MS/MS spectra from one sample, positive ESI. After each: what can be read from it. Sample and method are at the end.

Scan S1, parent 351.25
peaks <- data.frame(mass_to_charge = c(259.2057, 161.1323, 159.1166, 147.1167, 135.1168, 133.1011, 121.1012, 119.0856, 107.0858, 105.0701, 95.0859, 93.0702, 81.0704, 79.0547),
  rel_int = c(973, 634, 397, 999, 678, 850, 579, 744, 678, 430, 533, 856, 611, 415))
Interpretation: Low-mass fragments fit 147.1167 C11H15+, 119.0856 C9H11+, 93.0702 C7H9+. Elutes at 377 s.

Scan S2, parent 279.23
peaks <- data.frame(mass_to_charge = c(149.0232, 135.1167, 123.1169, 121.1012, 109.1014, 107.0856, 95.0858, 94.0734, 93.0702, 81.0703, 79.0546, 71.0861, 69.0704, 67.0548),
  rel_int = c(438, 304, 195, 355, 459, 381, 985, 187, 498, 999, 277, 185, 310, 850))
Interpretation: Low-mass fragments fit 107.0856 C8H11+, 69.0704 C5H9+, 67.0548 C5H7+. Elutes at 377 s.

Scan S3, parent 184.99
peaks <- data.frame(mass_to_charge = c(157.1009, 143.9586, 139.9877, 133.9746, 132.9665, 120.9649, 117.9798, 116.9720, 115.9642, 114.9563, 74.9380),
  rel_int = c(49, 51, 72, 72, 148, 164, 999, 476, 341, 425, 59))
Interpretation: Reads as inorganic or metal-containing ion. Confidence 0.80. Elutes at 380 s.

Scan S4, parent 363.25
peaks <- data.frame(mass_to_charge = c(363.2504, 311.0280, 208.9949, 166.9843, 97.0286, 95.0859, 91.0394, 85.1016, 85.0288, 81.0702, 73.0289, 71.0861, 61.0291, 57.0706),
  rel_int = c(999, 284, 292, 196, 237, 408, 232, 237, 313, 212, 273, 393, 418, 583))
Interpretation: Low-mass fragments fit 95.0859 C7H11+, 61.0291 C2H5O2+, 57.0706 C4H9+. Elutes at 381 s.

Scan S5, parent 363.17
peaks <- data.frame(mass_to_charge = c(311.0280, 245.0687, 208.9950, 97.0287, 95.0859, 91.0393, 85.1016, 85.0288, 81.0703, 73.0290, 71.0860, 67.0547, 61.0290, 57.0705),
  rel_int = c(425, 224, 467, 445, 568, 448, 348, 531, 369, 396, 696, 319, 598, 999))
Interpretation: Low-mass fragments fit 71.0860 C5H11+, 61.0290 C2H5O2+, 57.0705 C4H9+. Elutes at 381 s.

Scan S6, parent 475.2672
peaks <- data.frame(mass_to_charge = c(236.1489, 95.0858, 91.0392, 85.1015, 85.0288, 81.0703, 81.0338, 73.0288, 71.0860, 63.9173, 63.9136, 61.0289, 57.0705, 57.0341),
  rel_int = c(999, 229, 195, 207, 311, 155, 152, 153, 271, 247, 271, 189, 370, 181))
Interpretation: Low-mass fragments fit 85.0288 C4H5O2+, 71.0860 C5H11+, 57.0705 C4H9+. Elutes at 382 s.

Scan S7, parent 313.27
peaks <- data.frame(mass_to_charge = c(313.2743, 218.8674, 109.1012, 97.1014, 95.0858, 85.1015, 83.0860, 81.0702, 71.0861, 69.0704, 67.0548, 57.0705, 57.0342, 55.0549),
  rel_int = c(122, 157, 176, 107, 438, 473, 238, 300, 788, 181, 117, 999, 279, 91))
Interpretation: Low-mass fragments fit 85.1015 C6H13+, 71.0861 C5H11+, 57.0705 C4H9+. Elutes at 382 s.

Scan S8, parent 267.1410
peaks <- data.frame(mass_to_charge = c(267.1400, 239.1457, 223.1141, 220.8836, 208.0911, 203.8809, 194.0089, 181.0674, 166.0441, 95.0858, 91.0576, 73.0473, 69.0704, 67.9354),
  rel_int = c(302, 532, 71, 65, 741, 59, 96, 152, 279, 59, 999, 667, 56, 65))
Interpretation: Low-mass fragments fit 95.0858 C7H11+, 69.0704 C5H9+. Elutes at 384 s.

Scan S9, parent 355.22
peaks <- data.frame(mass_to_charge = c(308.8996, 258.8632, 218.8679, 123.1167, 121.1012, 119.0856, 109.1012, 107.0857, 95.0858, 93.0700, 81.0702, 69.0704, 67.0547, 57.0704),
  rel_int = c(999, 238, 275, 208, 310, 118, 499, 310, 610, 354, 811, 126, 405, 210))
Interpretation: Low-mass fragments fit 109.1012 C8H13+, 95.0858 C7H11+, 81.0702 C6H9+. Elutes at 385 s.

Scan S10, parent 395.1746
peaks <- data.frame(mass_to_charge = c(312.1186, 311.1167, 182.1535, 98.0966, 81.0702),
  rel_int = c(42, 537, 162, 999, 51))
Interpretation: Low-mass fragments fit 98.0966 C6H12N+, 81.0702 C6H9+. Elutes at 386 s.

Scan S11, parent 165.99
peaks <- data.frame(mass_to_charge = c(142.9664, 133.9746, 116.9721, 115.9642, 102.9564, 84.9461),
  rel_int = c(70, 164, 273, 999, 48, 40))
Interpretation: Reads as inorganic or metal-containing ion. Confidence 0.80. Elutes at 388 s.

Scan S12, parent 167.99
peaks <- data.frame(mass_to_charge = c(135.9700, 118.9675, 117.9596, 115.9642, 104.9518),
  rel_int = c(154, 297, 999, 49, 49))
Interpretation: Reads as inorganic or metal-containing ion. Confidence 0.80. Elutes at 389 s.

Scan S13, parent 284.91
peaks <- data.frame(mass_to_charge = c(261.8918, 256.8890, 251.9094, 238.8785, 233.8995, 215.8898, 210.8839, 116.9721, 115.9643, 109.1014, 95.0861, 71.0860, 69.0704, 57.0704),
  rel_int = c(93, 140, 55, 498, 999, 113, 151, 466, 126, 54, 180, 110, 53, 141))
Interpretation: Reads as inorganic or metal-containing ion. Confidence 0.80. Elutes at 390 s.

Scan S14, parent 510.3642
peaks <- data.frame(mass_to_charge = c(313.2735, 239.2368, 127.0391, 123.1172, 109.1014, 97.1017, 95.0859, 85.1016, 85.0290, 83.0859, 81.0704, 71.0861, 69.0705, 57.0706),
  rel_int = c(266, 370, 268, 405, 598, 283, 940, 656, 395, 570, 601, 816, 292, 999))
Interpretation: Low-mass fragments fit 95.0859 C7H11+, 71.0861 C5H11+, 57.0706 C4H9+. Elutes at 391 s.

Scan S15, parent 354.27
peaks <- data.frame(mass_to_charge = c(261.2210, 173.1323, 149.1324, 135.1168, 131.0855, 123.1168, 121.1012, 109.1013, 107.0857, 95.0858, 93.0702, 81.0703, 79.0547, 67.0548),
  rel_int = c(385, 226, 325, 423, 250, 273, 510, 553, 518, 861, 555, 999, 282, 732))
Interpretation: Low-mass fragments fit 95.0858 C7H11+, 81.0703 C6H9+, 67.0548 C5H7+. Elutes at 392 s.

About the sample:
Organism: Euphorbiaceae
Instrument: Q-Exactive Plus
Preparation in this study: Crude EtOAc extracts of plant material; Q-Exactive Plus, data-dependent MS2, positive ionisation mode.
Method: Q-Exactive Plus, ddMS2, positive mode
Extract: ethyl acetate
Material: plant crude extract
Setting: New Caledonia
Dataset: New Caledonian Euphorbiaceae part1
Tags: euphorbiaceae, new-caledonia
MassIVE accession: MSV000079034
